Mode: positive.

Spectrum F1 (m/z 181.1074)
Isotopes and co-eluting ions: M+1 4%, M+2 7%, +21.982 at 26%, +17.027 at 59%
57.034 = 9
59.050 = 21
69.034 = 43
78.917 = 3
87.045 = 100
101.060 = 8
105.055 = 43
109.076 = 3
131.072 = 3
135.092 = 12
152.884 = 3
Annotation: Candidate ion formulas, none certain: C7H17O5+, score 0.86. Top candidate: [M+H]+ of C7H16O5. Assuming C7H17O5+: fragments: 105.055 C4H9O3+, 101.060 C5H9O2+, 87.045 C4H7O2+, 69.034 C4H5O+, 59.050 C3H7O+, 57.034 C3H5O+. RT = 345 s

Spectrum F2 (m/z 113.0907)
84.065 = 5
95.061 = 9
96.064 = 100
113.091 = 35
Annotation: Precursor loses NH3 to 96.064. RT = 1129 s

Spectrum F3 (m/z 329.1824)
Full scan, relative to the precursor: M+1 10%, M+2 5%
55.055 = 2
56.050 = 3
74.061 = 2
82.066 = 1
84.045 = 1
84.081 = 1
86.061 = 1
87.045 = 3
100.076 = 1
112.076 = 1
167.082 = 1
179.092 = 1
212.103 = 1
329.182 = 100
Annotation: Candidate ion formulas, none certain: C14H25N4O5+, score 0.74. Top candidate: [M+H]+ of C14H24N4O5. Assuming C14H25N4O5+: fragments: 212.103 C9H14N3O3+, 167.082 C8H11N2O2+, 112.076 C6H10NO+, 100.076 C5H10NO+, 87.045 C4H7O2+, 86.061 C4H8NO+, 84.081 C5H10N+, 84.045 C4H6NO+, 82.066 C5H8N+, 74.061 C3H8NO+, 56.050 C3H6N+, 55.055 C4H7+. RT = 590 s

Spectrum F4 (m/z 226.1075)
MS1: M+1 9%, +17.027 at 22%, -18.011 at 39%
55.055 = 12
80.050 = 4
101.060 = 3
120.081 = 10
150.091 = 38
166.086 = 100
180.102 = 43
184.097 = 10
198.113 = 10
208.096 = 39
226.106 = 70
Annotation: Precursor loses C2H2O to 184.097, CH2O2 to 180.102, C2H4O2 to 166.086. Small ions: 120.081 C8H10N+, 55.055 C4H7+. RT = 252 s

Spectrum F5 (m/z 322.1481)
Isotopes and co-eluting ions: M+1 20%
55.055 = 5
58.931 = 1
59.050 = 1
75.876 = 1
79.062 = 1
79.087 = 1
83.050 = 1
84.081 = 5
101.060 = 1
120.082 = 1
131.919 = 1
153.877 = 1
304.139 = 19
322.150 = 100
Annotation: Ion C13H24NO8+, likely [M+H]+ of C13H23NO8; structure open. Estimated probability 0.70. RT = 713 s.
Peak formulas, by exact mass: 55.055 C4H7+; 83.050 C5H7O+; 84.081 C5H10N+; 101.060 C5H9O2+; 304.139 C13H22NO7+ (H2O lost); 322.150 C13H24NO8+ (precursor)

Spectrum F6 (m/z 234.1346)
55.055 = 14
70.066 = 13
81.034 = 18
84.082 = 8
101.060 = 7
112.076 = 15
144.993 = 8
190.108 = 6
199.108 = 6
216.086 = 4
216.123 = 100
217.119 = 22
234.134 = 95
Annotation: Tentative composition C10H20NO5+. Estimated probability 0.54. The spectrum may be mixed. RT = 587 s.
Peak formulas, by exact mass: 55.055 C4H7+; 70.066 C4H8N+; 81.034 C5H5O+; 84.082 C5H10N+; 101.060 C5H9O2+; 112.076 C6H10NO+; 190.108 C8H16NO4+ (C2H4O lost); 216.123 C10H18NO4+ (H2O lost); 234.134 C10H20NO5+ (precursor)

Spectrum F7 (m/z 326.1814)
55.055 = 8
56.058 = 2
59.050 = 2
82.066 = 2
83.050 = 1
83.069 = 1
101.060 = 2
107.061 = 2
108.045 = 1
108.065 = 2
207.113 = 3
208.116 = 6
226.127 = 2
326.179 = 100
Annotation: Small ions: 108.045 C6H6NO+, 101.060 C5H9O2+, 83.050 C5H7O+, 82.066 C5H8N+, 59.050 C3H7O+, 55.055 C4H7+. RT = 560 s

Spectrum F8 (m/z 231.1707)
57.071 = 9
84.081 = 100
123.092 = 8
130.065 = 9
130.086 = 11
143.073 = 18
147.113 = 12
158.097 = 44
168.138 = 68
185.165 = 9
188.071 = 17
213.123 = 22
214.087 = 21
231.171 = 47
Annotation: Ion C11H23N2O3+, likely [M+H]+ of C11H22N2O3; structure open. Estimated probability 0.75. The spectrum may be mixed. RT = 395 s.
Peak formulas, by exact mass: 57.071 C4H9+; 84.081 C5H10N+; 123.092 C7H11N2+; 130.086 C6H12NO2+; 147.113 C6H15N2O2+ (C5H8O lost); 168.138 C10H18NO+ (CH5NO2 lost); 185.165 C10H21N2O+ (CH2O2 lost); 231.171 C11H23N2O3+ (precursor)

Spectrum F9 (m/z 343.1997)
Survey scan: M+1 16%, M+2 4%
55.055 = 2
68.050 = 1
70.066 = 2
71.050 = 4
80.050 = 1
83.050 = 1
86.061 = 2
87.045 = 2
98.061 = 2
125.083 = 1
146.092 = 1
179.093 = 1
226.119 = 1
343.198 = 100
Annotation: Small ions: 98.061 C5H8NO+, 87.045 C4H7O2+, 86.061 C4H8NO+, 83.050 C5H7O+, 80.050 C5H6N+, 71.050 C4H7O+, 70.066 C4H8N+, 68.050 C4H6N+, 55.055 C4H7+. Often a marker: 70.066 (proline immonium); isomers are possible. RT = 574 s

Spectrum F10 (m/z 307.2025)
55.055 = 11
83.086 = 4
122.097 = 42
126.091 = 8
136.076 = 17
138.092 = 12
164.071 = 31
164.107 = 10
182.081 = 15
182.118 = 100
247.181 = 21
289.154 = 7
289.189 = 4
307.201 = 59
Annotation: Ion C17H27N2O3+, likely [M+H]+ of C17H26N2O3; structure open. Estimated probability 0.73. The spectrum may be mixed. RT = 223 s.
Peak formulas, by exact mass: 55.055 C4H7+; 83.086 C6H11+; 122.097 C8H12N+; 126.091 C7H12NO+; 136.076 C8H10NO+; 138.092 C8H12NO+; 164.071 C9H10NO2+; 164.107 C10H14NO+; 182.081 C9H12NO3+; 182.118 C10H16NO2+; 247.181 C15H23N2O+ (C2H4O2 lost); 307.201 C17H27N2O3+ (precursor)

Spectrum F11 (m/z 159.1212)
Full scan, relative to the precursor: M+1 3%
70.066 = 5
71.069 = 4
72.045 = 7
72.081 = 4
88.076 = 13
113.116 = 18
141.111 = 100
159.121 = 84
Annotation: Ion formula C8H16NO2+; adduct and structure open. What was isolated is the M+1 isotope of that ion. RT = 218 s

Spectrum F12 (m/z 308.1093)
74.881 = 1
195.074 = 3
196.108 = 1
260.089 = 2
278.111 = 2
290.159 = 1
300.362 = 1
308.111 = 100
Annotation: Tentative composition C13H19NNaO6+. This ion alone may not settle the call. Estimated probability 0.71. The spectrum may be mixed. RT = 431 s.
Peak formulas, by exact mass: 260.089 C12H15NNaO4+ (CH4O2 lost); 308.111 C13H19NNaO6+ (precursor)

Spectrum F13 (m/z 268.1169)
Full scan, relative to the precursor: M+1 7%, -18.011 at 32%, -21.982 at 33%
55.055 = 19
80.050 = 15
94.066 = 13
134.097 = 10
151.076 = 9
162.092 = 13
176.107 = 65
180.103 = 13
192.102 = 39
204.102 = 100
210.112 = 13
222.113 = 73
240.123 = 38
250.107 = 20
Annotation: Precursor loses H2O to 250.107, CO to 240.123, CH2O2 to 222.113, CH2O2 + H2O to 204.102. Small ions: 134.097 C9H12N+, 94.066 C6H8N+, 80.050 C5H6N+, 55.055 C4H7+. RT = 428 s

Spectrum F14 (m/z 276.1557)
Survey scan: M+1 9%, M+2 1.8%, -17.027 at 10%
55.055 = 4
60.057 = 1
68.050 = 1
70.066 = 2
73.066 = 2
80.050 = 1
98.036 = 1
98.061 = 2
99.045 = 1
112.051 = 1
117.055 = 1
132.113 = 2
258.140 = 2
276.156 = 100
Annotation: Candidate ion formulas, none certain: C11H22N3O5+, score 0.80. Top candidate: [M+H]+ of C11H21N3O5. Assuming C11H22N3O5+: fragment formulas: 132.113 C5H14N3O+, 117.055 C5H9O3+, 112.051 C4H6N3O+, 99.045 C5H7O2+, 98.061 C5H8NO+, 98.036 C3H4N3O+, 80.050 C5H6N+, 73.066 C4H9O+, 70.066 C4H8N+, 68.050 C4H6N+, 55.055 C4H7+. RT = 530 s

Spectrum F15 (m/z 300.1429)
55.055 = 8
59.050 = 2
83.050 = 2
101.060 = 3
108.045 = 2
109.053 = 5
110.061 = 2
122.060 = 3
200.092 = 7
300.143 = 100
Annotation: Candidate ion formulas, none certain: C14H22NO6+, score 0.55. Top candidate: [M+H]+ of C14H21NO6. Assuming C14H22NO6+: fragment formulas: 200.092 C9H14NO4+, 122.060 C7H8NO+, 110.061 C6H8NO+, 108.045 C6H6NO+, 101.060 C5H9O2+, 83.050 C5H7O+, 59.050 C3H7O+, 55.055 C4H7+. The spectrum may be mixed. RT = 601 s

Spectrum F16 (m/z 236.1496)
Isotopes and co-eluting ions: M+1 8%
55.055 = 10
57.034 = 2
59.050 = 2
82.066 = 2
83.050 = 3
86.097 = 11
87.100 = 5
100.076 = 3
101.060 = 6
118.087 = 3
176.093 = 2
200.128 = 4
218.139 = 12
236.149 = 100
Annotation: Tentative composition C10H22NO5+. The call may need more than this one scan. Estimated probability 0.72. RT = 727 s.
Peak formulas, by exact mass: 55.055 C4H7+; 57.034 C3H5O+; 59.050 C3H7O+; 82.066 C5H8N+; 83.050 C5H7O+; 86.097 C5H12N+; 100.076 C5H10NO+; 101.060 C5H9O2+; 118.087 C5H12NO2+; 176.093 C7H14NO4+ (C3H8O lost); 200.128 C10H18NO3+ (2 H2O lost); 218.139 C10H20NO4+ (H2O lost); 236.149 C10H22NO5+ (precursor)

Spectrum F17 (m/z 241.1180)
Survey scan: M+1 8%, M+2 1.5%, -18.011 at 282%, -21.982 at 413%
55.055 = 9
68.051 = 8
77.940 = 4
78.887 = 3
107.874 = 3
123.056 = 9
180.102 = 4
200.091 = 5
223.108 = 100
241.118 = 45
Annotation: Tentative composition C11H17N2O4+. Estimated probability 0.68. RT = 379 s.
Peak formulas, by exact mass: 55.055 C4H7+; 68.051 C4H6N+; 123.056 C6H7N2O+; 180.102 C10H14NO2+ (CH3NO2 lost); 200.091 C9H14NO4+ (C2H3N lost); 223.108 C11H15N2O3+ (H2O lost); 241.118 C11H17N2O4+ (precursor)

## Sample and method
Organism: Homo sapiens
Instrument: Thermo Q Exactive HF hybrid Orbitrap
Preparation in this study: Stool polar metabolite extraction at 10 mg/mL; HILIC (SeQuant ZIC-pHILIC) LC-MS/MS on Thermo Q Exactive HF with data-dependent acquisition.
Clinical group: peanut allergic
Material: feces
Sample metadata: chromatography: HILIC; SeQuant ZIC-pHILIC (150 x 2.1 mm,5um); allergic infant: Allergic 8 yrs
Dataset: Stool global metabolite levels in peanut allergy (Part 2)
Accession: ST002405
